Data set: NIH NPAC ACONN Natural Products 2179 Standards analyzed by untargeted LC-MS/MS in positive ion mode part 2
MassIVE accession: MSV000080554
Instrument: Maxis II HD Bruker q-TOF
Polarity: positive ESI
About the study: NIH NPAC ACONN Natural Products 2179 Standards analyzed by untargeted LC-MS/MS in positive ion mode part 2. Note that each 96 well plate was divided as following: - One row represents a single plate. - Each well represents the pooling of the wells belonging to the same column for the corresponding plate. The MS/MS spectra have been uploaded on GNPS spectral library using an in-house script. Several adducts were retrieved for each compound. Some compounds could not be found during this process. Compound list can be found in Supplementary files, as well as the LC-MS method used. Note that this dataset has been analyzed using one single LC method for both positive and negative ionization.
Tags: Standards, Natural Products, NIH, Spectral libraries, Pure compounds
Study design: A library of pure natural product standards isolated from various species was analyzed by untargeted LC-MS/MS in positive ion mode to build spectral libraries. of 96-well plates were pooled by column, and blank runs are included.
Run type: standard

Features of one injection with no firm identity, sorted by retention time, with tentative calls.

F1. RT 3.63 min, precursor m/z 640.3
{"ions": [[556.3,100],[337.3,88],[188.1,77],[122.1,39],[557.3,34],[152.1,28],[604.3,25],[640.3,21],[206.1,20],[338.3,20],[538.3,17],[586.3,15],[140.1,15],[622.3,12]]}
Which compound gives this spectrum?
C29H55NO12P+; most likely C29H54NO12P as [M+H]+. No structure assigned. Class: Glycerophospholipids. (p = 0.96).
Candidates for C29H54NO12P [M+H]+, with the chance of each: CCCCCC=CCC=CCCCCCCCC(=O)OCC(O)COP(=O)(O)OCCNCC1(O)OCC(O)C(O)C1O (0.44); CCCCCC=CCC=CCCCCCCCC(=O)OC(CO)COP(=O)(O)OCCNCC1(O)OCC(O)C(O)C1O (0.27); Hexosyl LPE 18:2, CCCCCC=CCC=CCCCCCCCC(=O)OC(CO)COP(=O)(O)OCCNC1OC(CO)C(O)C(O)C1O (0.06); not listed (0.23)

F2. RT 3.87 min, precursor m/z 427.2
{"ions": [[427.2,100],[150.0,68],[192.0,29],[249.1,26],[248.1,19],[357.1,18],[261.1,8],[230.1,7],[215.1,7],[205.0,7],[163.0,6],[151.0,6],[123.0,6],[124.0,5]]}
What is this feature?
[M+H]+ of C25H30O6, probably CCCCCc1cc2cc(O)cc(Oc3c(O)cc(O)cc3CCCCC)c2c(=O)o1. Class: Isocoumarins and derivatives. (p = 0.76).
Candidates for C25H30O6 [M+H]+, with the chance of each: CCCCCc1cc2cc(O)cc(Oc3c(O)cc(O)cc3CCCCC)c2c(=O)o1 (0.76); not listed (0.24)

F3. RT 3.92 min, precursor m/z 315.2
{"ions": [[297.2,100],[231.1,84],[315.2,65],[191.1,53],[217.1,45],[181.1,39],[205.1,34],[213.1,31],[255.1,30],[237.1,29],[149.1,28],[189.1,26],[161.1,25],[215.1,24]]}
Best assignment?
Ion formula probably C20H27O3+. (p = 0.73)

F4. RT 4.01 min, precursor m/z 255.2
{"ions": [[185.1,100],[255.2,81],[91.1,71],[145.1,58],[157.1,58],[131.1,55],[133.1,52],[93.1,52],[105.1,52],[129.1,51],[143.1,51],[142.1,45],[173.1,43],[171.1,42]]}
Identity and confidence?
Ion formula probably C19H27+. (p = 0.79)

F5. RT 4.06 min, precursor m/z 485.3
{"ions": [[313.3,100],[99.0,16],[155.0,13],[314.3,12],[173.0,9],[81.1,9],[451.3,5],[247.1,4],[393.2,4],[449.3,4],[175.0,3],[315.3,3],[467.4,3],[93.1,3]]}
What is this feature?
Tentatively the lipid LPG 16:0 (C22H45O9P, [M+H]+). (p = 0.54)

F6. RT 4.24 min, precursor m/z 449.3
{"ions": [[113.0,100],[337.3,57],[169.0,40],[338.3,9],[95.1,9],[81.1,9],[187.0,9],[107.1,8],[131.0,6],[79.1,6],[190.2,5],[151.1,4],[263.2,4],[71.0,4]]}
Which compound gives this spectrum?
C22H42O7P+; most likely C22H41O7P as [M+H]+. No structure assigned. Class: Glycerophospholipids. (p = 0.89).
Candidates for C22H41O7P [M+H]+, with the chance of each: CCCCCC=CCC=CCCCCCCCC(=O)OCC(O)COP(=O)(O)OC (0.48); CCCCCC=CCC=CCCCCCCCC(=O)OC(CO)COP(=O)(O)OC (in silico) (0.05); not listed (0.47)

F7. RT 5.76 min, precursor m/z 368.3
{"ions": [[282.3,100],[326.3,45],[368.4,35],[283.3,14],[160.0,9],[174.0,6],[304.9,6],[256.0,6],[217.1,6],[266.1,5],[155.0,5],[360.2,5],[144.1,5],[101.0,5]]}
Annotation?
The ion is C23H46NO2+. A better scan would help confirm this. (p = 0.92)

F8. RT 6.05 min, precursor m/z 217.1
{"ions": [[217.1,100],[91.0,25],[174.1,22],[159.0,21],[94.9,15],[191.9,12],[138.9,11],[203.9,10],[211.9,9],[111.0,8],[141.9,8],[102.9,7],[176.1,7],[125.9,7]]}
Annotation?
Reads as inorganic or metal-containing ion. A better scan would help confirm this. (p = 0.64)

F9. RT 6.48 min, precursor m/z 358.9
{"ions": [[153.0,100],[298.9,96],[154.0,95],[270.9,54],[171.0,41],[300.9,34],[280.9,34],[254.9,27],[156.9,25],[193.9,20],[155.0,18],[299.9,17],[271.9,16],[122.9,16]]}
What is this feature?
Reads as inorganic or metal-containing ion. A better scan would help confirm this. (p = 0.65)
